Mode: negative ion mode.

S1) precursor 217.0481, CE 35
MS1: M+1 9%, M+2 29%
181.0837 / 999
Tentative composition C6H14ClO6-. This ion alone may not settle the call. Some main peaks are unassigned, so the spectrum may be mixed. Elutes at 12.2 min.

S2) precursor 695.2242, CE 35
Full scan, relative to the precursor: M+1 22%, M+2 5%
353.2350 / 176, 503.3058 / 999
Tentative composition C25H43O22-. A better scan would help confirm this. Some main peaks are unassigned, so the spectrum may be mixed. Elutes at 13.3 min.

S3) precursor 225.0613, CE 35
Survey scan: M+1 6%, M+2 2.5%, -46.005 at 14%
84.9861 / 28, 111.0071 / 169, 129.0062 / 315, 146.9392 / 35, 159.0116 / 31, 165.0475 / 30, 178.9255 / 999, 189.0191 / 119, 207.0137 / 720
Tentative composition C7H13O8-. A better scan would help confirm this. Some main peaks are unassigned, so the spectrum may be mixed. Elutes at 12.3 min.

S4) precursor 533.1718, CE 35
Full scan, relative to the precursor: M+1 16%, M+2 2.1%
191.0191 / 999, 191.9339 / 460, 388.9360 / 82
Tentative composition C19H33O17-. A better scan would help confirm this. (p = 0.79). Elutes at 13.1 min.
Peak assignments: 191.0191 C6H7O7-

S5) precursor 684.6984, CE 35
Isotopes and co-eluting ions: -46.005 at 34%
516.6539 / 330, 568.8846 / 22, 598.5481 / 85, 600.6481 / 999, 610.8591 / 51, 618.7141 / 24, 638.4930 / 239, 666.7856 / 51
Reads as inorganic or metal-containing ion. (p = 0.65). Elutes at 11.4 min.

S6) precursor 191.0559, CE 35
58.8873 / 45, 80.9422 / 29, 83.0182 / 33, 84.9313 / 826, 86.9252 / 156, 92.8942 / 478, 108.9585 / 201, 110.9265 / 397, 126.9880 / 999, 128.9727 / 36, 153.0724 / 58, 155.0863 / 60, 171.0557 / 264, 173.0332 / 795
Tentative composition C7H11O6-. Some main peaks are unassigned, so the spectrum may be mixed. The spectrum may be mixed. Elutes at 13.2 min.

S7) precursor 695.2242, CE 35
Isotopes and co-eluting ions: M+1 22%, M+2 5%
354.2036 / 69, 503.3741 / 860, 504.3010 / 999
Tentative composition C25H43O22-. A better scan would help confirm this. Some main peaks are unassigned, so the spectrum may be mixed. Elutes at 13.3 min.

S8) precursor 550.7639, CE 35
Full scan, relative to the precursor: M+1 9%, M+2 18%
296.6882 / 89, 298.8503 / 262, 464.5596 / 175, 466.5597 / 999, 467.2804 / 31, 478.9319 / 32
Reads as inorganic or metal-containing ion. (p = 0.65). Elutes at 11.6 min.

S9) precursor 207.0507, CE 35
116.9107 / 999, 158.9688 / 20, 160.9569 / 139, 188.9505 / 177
Tentative composition C7H11O7-. This ion alone may not settle the call. Some main peaks are unassigned, so the spectrum may be mixed. Elutes at 12.3 min.

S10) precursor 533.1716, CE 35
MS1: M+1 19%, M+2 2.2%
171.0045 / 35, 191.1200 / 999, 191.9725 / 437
Tentative composition C19H33O17-. A better scan would help confirm this. Some main peaks are unassigned, so the spectrum may be mixed. Elutes at 13.1 min.

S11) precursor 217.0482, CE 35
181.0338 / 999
Tentative composition C6H14ClO6-. This ion alone may not settle the call. Some main peaks are unassigned, so the spectrum may be mixed. The spectrum may be mixed. Elutes at 12.3 min.

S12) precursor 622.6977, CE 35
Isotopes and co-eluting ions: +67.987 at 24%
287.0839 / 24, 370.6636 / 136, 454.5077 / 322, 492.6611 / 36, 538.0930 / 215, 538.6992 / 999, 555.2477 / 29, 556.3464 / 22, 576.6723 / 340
Reads as inorganic or metal-containing ion. (p = 0.65). Elutes at 11.5 min.

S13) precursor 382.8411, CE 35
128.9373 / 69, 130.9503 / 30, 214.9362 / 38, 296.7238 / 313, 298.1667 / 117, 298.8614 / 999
Reads as inorganic or metal-containing ion. (p = 0.65). Elutes at 11.6 min.

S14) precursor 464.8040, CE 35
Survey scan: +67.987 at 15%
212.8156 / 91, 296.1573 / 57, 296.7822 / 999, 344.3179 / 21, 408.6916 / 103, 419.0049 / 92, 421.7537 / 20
Reads as inorganic or metal-containing ion. (p = 0.65). Elutes at 11.4 min.

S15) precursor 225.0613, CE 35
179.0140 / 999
The ion is C7H13O8-. A better scan would help confirm this. Some main peaks are unassigned, so the spectrum may be mixed. Elutes at 11.8 min.

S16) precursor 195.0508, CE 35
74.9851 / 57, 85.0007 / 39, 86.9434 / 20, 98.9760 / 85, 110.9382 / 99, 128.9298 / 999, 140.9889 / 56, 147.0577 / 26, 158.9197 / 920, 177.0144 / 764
Tentative composition C6H11O7-. A better scan would help confirm this. Some main peaks are unassigned, so the spectrum may be mixed. The spectrum may be mixed. Elutes at 11.9 min.

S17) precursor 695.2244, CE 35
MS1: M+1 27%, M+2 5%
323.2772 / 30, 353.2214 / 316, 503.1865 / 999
Tentative composition C25H43O22-. A better scan would help confirm this. Elutes at 13.3 min.

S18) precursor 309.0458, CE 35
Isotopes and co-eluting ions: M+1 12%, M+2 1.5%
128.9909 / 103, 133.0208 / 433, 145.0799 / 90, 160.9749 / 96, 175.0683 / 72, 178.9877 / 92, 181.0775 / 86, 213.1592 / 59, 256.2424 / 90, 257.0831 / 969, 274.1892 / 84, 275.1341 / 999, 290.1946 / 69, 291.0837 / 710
Reads as inorganic or metal-containing ion. A better scan would help confirm this. (p = 0.78). Elutes at 13.9 min.

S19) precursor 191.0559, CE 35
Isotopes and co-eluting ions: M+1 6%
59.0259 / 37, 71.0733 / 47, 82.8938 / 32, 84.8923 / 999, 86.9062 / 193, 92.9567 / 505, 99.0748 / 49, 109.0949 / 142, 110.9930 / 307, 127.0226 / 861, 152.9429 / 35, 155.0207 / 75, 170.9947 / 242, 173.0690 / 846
The ion is C7H11O6-. Some main peaks are unassigned, so the spectrum may be mixed. Elutes at 13.8 min.

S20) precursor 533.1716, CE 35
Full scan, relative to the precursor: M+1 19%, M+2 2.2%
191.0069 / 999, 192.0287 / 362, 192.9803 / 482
Tentative composition C19H33O17-. A better scan would help confirm this. Some main peaks are unassigned, so the spectrum may be mixed. Elutes at 13.2 min.

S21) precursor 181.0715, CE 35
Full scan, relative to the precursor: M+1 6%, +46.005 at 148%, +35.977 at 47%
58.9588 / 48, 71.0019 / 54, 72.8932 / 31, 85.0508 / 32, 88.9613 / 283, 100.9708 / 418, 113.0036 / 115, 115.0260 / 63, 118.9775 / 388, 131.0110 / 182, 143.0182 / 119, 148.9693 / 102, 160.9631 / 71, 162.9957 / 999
Tentative composition C6H13O6-. Some main peaks are unassigned, so the spectrum may be mixed. Elutes at 12.2 min.

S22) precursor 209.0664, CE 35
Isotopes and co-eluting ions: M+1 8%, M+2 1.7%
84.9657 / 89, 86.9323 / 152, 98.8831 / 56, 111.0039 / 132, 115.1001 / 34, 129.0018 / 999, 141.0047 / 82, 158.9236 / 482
Tentative composition C7H13O7-. This ion alone may not settle the call. Some main peaks are unassigned, so the spectrum may be mixed. Elutes at 13.8 min.

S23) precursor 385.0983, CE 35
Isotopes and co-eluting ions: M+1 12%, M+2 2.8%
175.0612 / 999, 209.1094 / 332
Tentative composition C13H21O13-. A better scan would help confirm this. (p = 0.87). Elutes at 13.8 min.
Ranked candidates for C13H22O13 [M-H]-: O=CC(O)C(O)C(O)C(O)C(CO)OC1OC(C(=O)O)C(O)C(O)C1O, p=21%; O=CC(O)C(O)C(OC1OC(C(=O)O)C(O)C(O)C1O)C(O)C(O)CO, p=6%; none of these, p=73%
Peak assignments: 175.0612 C7H11O5-

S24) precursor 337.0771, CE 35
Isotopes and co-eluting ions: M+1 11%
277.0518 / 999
Tentative composition C12H17O11-. Some main peaks are unassigned, so the spectrum may be mixed. Elutes at 13.9 min.

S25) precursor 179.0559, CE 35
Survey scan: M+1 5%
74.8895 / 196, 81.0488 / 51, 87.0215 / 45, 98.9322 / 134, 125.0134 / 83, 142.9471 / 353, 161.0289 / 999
Tentative composition C6H11O6-. Some main peaks are unassigned, so the spectrum may be mixed. Elutes at 13.6 min.

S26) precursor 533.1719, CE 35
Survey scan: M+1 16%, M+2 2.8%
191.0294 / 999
Tentative composition C19H33O17-. A better scan would help confirm this. Some main peaks are unassigned, so the spectrum may be mixed. Elutes at 13.1 min.

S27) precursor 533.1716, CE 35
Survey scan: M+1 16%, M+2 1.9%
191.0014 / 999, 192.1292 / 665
Tentative composition C19H33O17-. A better scan would help confirm this. Some main peaks are unassigned, so the spectrum may be mixed. Elutes at 13.7 min.

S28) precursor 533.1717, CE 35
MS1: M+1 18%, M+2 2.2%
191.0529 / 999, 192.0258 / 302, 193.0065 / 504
Tentative composition C19H33O17-. A better scan would help confirm this. Some main peaks are unassigned, so the spectrum may be mixed. Elutes at 13.2 min.

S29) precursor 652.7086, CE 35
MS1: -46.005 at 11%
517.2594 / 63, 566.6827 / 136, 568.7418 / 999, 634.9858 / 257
Reads as inorganic or metal-containing ion. (p = 0.65). Elutes at 11.3 min.

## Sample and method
Listed for the study as a whole: Petroselinum crispum, blank sample
MS platform: LTQ-FT (Thermo Fisher Scientific)
This injection: tissue: shoot; cultivar: Paramount; treatment: cultivation shelf grown, 15N labeled; organism: Petroselinum crispum
Data set: LC-MS analysis of parsley
